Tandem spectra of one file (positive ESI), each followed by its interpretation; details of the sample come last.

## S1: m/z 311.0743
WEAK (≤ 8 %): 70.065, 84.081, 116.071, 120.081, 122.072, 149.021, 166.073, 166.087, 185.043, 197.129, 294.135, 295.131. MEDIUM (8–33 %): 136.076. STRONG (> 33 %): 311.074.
Mass differences fit C6H10O5 to 149.021. By mass alone: 166.073 C6H8N5O+, 136.076 C8H10NO+, 122.072 C6H8N3+, 120.081 C8H10N+, 116.071 C5H10NO2+, 84.081 C5H10N+, 70.065 C4H8N+. RT 1.0 min.

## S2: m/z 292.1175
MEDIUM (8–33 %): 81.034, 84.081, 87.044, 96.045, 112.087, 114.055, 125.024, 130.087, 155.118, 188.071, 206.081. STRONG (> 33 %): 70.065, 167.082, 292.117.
By mass alone: 167.082 C8H11N2O2+, 155.118 C8H15N2O+, 130.087 C6H12NO2+, 125.024 C6H5O3+, 114.055 C5H8NO2+, 112.087 C5H10N3+, 96.045 C5H6NO+, 87.044 C4H7O2+, 84.081 C5H10N+, 81.034 C5H5O+, 70.065 C4H8N+. RT 1.0 min.

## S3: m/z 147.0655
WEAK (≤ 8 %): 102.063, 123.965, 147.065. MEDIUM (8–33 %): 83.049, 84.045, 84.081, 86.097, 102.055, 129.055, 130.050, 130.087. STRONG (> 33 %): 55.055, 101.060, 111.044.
Mass differences fit H2O to 129.055, 2 H2O to 111.044, CH2O2 to 101.060, CH2O2 + H2O to 83.049. By mass alone: 129.055 C6H9O3+, 102.055 C4H8NO2+, 101.060 C5H9O2+, 84.081 C5H10N+, 84.045 C4H6NO+, 83.049 C5H7O+, 55.055 C4H7+. RT 0.9 min.

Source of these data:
Source: Homo sapiens
Acquired on: Q Exactive
Study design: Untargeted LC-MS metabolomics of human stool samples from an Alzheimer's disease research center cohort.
Material: stool
Project: U19 Stanford ADRC Samples
Accession: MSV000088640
